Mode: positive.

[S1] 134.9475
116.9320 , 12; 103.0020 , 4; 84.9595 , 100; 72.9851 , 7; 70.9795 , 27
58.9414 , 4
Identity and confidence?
Reads as inorganic or metal-containing ion. Estimated probability 0.80. Retention time: 335 s.

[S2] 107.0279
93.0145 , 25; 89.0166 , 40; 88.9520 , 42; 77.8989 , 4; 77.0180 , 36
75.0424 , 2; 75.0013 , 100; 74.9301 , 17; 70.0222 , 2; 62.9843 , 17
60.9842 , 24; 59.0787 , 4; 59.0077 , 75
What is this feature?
Neutral losses: H2O to 89.0166, CH2O to 77.0180, CH4O to 75.0013. Formula: undetermined. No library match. Retention time: 335 s.

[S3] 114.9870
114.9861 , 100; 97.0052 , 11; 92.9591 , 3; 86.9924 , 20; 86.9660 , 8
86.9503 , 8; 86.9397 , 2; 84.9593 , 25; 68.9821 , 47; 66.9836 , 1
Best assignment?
Reads as inorganic or metal-containing ion. A better scan would help confirm this. Estimated probability 0.62. Retention time: 336 s.

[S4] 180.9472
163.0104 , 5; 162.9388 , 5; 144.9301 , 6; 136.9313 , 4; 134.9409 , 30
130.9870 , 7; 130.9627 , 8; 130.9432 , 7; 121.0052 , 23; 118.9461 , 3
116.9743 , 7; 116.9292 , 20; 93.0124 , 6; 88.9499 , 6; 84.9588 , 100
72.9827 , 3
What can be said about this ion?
Reads as inorganic or metal-containing ion. Estimated probability 0.80. Retention time: 337 s.

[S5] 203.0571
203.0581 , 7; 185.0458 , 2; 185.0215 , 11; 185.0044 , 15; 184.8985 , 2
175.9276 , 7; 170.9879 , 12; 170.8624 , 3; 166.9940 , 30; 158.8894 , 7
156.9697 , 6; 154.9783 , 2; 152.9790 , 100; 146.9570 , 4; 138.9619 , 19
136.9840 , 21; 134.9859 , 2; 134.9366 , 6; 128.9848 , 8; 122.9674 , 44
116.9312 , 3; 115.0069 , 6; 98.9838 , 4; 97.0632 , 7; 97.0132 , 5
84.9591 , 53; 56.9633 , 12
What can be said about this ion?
Ion formula probably C8H11O6+. A better scan would help confirm this. Some main peaks are unassigned, so the spectrum may be mixed. Retention time: 338 s.

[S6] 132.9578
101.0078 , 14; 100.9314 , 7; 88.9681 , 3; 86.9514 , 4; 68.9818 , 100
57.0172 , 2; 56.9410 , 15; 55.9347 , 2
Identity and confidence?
Reads as inorganic or metal-containing ion. Estimated probability 0.80. Retention time: 340 s.

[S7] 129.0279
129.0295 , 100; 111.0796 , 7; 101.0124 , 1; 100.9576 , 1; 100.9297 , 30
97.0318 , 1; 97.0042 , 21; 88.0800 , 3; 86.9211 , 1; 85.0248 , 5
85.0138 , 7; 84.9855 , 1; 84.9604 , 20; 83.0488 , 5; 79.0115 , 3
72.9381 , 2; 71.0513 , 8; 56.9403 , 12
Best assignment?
Reads as inorganic or metal-containing ion. Estimated probability 0.80. Retention time: 341 s.

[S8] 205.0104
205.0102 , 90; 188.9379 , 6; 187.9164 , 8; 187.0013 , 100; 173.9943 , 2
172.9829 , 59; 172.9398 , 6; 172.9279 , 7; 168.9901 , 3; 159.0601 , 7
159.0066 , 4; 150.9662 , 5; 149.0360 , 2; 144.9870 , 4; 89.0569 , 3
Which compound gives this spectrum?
Reads as inorganic or metal-containing ion. A better scan would help confirm this. Estimated probability 0.73. Retention time: 342 s.

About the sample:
Mass spectrometer: 6545 Q-TOF LC/MS
Run type: blank
Data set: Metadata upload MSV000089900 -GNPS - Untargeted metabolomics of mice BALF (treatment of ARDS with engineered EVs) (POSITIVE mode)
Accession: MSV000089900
